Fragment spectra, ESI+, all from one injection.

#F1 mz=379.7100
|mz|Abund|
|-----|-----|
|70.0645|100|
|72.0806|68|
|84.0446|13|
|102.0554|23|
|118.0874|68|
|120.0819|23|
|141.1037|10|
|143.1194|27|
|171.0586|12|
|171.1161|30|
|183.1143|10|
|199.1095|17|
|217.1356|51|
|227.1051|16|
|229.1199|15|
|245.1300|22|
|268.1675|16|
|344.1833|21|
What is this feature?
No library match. No confident formula. Small ions: 120.0819 C8H10N+, 118.0874 C5H12NO2+, 102.0554 C4H8NO2+, 72.0806 C4H10N+, 70.0645 C4H8N+. Commonly read as 120.0819 (phenylalanine immonium), 70.0645 (proline immonium), though other structures fit. RT = 5.9 min

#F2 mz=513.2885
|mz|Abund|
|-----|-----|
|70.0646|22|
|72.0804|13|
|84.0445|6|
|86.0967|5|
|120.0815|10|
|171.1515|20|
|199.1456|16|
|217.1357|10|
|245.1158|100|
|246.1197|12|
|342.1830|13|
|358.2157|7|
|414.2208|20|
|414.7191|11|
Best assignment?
Best ion formula, uncertain: C26H37N6O5+. This spectrum alone may not be enough to confirm it. (p = 0.70). RT = 5.9 min.
Structure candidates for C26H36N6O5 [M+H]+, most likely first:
  Angiotensin I/II (5-8), CCC(C)C(N)C(=O)NC(Cc1cnc[nH]1)C(=O)N1CCCC1C(=O)NC(Cc1ccccc1)C(=O)O: 0.34
  CC(C)CC(N)C(=O)NC(Cc1cnc[nH]1)C(=O)N1CCCC1C(=O)NC(Cc1ccccc1)C(=O)O (in silico): 0.03
  other: 0.63
Fragment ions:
  m/z 70.0646 C4H8N+
  m/z 72.0804 C4H10N+
  m/z 84.0445 C4H6NO+
  m/z 86.0967 C5H12N+
  m/z 120.0815 C8H10N+
  m/z 171.1515 C9H19N2O+
  m/z 199.1456 C10H19N2O2+
  m/z 217.1357 C13H17N2O+
  m/z 342.1830 C19H24N3O3+

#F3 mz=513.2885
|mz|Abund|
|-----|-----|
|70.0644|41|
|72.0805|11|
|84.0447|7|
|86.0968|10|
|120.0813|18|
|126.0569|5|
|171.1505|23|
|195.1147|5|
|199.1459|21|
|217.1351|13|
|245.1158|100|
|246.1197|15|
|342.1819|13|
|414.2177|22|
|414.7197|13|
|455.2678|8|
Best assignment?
Best ion formula, uncertain: C26H37N6O5+. This spectrum alone may not be enough to confirm it. (p = 0.71). RT = 6.0 min.
Structure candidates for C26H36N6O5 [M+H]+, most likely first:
  Angiotensin I/II (5-8), CCC(C)C(N)C(=O)NC(Cc1cnc[nH]1)C(=O)N1CCCC1C(=O)NC(Cc1ccccc1)C(=O)O: 0.34
  CC(C)CC(N)C(=O)NC(Cc1cnc[nH]1)C(=O)N1CCCC1C(=O)NC(Cc1ccccc1)C(=O)O (in silico): 0.03
  other: 0.63
Fragment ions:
  m/z 70.0644 C4H8N+
  m/z 72.0805 C4H10N+
  m/z 84.0447 C4H6NO+
  m/z 86.0968 C5H12N+
  m/z 120.0813 C8H10N+
  m/z 126.0569 C6H8NO2+
  m/z 171.1505 C9H19N2O+
  m/z 195.1147 C10H15N2O2+
  m/z 199.1459 C10H19N2O2+
  m/z 217.1351 C13H17N2O+
  m/z 414.2177 C21H28N5O4+ (loss of C5H9NO)
  m/z 455.2678 C25H35N4O4+ (loss of CH2N2O)

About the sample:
Organism or sample type: Burkholderia
Acquired on: impact
Run details: medium: LB; strain: Burkholderia cenocepacia J2315; extract: ethyl acetate; time: 48 h
Dataset: Burkholderia trimethoprim LB
Tags: Burkholderia, Trimethoprim
